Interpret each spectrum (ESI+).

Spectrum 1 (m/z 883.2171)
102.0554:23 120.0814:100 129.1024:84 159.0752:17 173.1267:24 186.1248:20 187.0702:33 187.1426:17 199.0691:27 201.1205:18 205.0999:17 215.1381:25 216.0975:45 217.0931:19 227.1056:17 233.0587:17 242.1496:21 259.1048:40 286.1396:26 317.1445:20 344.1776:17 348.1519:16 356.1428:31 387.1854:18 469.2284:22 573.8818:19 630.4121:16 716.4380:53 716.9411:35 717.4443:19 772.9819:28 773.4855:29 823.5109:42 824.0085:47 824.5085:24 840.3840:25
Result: Fragments with one fitting formula: 120.0814 C8H10N+, 102.0554 C4H8NO2+. Retention 399 s.

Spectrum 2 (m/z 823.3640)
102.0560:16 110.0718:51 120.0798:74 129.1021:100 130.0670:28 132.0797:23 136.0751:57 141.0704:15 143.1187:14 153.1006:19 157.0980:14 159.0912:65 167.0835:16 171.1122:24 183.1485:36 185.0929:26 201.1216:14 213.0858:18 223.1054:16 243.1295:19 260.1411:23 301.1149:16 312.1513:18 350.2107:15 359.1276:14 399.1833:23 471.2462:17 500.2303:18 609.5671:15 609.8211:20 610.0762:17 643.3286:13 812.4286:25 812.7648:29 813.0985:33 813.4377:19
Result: Fragments with one fitting formula: 141.0704 C11H9+, 102.0560 C4H8NO2+. Retention 402 s.

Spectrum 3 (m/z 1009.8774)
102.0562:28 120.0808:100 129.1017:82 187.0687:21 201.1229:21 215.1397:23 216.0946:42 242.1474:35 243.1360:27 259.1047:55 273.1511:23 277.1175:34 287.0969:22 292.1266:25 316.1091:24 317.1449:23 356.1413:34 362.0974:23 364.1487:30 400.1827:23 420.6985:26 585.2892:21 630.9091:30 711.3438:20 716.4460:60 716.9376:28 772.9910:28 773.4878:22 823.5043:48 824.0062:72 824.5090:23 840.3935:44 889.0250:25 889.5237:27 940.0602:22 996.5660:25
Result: Fragments with one fitting formula: 120.0808 C8H10N+, 102.0562 C4H8NO2+. Retention 403 s.

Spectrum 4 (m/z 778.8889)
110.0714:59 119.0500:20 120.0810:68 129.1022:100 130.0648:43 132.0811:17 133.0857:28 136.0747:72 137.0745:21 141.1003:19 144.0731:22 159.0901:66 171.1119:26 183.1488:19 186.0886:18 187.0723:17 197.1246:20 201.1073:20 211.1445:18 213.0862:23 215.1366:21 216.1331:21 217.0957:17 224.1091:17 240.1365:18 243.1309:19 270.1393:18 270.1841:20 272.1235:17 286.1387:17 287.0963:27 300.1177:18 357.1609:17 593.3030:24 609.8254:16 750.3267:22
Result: Fragments with one fitting formula: 132.0811 C9H10N+, 120.0810 C8H10N+. Retention 404 s.

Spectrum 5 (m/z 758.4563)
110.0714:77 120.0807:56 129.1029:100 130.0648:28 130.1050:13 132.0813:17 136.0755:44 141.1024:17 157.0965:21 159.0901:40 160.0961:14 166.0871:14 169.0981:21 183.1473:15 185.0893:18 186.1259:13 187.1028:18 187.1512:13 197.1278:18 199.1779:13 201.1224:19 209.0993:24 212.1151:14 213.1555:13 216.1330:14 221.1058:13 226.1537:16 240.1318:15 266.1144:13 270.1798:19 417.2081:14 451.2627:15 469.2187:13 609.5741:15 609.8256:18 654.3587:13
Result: Fragments with one fitting formula: 132.0813 C9H10N+. Retention 404 s.

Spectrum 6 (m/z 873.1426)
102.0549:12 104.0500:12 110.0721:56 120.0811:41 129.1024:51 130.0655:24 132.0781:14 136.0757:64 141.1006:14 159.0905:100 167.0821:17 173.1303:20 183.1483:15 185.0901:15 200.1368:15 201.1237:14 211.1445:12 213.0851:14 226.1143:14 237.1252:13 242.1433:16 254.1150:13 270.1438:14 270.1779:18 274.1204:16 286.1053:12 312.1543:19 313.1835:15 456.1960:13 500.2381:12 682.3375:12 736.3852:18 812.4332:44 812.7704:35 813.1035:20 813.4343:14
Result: Fragments with one fitting formula: 130.0655 C9H8N+, 120.0811 C8H10N+, 104.0500 C7H6N+, 102.0549 C4H8NO2+. Retention 408 s.

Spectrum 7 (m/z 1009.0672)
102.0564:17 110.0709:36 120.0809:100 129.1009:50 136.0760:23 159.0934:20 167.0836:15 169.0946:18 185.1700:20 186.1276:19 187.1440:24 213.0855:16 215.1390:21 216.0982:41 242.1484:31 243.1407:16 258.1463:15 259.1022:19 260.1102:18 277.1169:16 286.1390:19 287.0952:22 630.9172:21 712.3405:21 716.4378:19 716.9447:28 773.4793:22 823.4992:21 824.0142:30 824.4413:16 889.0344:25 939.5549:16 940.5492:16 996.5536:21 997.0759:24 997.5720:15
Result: Fragments with one fitting formula: 120.0809 C8H10N+, 102.0564 C4H8NO2+. Retention 410 s.

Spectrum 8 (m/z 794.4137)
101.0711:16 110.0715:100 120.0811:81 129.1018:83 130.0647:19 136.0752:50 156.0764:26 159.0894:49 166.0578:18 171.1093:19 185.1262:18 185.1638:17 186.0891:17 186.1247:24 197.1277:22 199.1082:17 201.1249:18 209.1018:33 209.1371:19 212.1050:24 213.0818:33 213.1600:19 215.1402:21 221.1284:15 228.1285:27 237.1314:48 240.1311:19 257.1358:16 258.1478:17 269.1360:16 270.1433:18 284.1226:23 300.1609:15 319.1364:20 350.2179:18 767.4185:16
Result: Fragments with one fitting formula: 120.0811 C8H10N+, 101.0711 C4H9N2O+. Retention 413 s.

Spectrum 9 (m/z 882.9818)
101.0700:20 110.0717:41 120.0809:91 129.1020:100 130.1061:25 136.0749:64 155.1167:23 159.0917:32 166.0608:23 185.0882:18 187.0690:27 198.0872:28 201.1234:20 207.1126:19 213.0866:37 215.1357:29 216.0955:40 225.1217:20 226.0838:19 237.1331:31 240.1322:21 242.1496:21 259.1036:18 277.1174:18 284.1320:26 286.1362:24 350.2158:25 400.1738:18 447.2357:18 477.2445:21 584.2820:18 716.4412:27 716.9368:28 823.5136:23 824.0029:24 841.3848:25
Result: Fragments with one fitting formula: 120.0809 C8H10N+, 101.0700 C4H9N2O+. Retention 414 s.

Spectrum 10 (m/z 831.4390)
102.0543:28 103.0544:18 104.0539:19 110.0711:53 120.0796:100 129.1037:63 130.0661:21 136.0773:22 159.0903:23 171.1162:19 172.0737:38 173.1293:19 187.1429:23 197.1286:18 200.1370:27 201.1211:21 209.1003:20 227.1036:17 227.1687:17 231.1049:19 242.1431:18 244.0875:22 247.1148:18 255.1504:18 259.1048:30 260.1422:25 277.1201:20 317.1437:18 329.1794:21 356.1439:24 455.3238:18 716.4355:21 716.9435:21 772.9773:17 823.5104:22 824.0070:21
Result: Fragments with one fitting formula: 130.0661 C9H8N+, 129.1037 C6H13N2O+, 103.0544 C8H7+, 102.0543 C4H8NO2+. Retention 418 s.

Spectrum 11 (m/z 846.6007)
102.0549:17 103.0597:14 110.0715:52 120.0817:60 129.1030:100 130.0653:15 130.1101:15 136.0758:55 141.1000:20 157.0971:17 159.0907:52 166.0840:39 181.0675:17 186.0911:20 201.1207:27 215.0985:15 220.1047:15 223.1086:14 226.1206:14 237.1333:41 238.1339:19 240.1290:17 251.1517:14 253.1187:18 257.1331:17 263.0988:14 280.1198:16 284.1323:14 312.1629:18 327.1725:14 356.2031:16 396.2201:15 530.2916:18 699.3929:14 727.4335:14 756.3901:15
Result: Fragments with one fitting formula: 130.0653 C9H8N+, 120.0817 C8H10N+, 102.0549 C4H8NO2+. Retention 419 s.

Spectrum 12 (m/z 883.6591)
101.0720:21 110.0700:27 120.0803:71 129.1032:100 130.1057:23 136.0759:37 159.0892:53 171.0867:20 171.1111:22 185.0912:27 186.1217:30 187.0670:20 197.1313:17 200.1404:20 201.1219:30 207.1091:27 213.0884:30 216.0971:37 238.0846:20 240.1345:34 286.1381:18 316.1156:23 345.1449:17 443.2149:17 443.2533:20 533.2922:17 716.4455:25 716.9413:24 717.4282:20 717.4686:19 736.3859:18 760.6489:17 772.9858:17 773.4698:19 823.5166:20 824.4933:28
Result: Fragments with one fitting formula: 171.0867 C6H11N4O2+, 101.0720 C4H9N2O+. Retention 425 s.

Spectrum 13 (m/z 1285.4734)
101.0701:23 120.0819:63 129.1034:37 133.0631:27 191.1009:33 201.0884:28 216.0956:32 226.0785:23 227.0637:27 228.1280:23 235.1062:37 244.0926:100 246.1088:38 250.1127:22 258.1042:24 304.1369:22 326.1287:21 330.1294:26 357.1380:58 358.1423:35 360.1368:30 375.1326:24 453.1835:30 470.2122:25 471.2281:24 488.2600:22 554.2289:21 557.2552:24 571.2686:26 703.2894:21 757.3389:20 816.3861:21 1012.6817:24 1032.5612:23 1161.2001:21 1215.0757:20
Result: Fragments with one fitting formula: 129.1034 C6H13N2O+, 120.0819 C8H10N+, 101.0701 C4H9N2O+. Retention 425 s.

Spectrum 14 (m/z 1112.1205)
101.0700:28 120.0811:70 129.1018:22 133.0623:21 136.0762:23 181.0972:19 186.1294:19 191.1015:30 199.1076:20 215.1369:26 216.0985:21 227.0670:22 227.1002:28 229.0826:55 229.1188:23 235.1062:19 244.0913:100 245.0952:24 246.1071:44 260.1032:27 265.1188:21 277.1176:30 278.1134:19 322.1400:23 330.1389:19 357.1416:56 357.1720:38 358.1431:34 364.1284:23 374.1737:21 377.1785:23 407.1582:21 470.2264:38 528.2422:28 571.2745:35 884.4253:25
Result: Fragments with one fitting formula: 120.0811 C8H10N+, 101.0700 C4H9N2O+. Retention 428 s.

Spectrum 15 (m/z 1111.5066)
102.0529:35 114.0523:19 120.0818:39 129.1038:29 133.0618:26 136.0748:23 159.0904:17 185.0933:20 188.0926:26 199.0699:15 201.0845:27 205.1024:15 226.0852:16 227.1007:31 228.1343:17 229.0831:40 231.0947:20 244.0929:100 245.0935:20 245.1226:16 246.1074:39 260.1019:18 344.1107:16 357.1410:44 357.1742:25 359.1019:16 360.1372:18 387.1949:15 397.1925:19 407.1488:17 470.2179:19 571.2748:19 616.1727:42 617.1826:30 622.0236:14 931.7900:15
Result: Fragments with one fitting formula: 129.1038 C6H13N2O+, 120.0818 C8H10N+. Retention 430 s.

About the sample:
Species: Homo sapiens
Mass spectrometer: maXis
Material: gastrointestinal mucosal biopsy or stool
Method: aqueous extract, maXis
Study: Human dataset
Tags: Human, Gastrointestinal tract
Repository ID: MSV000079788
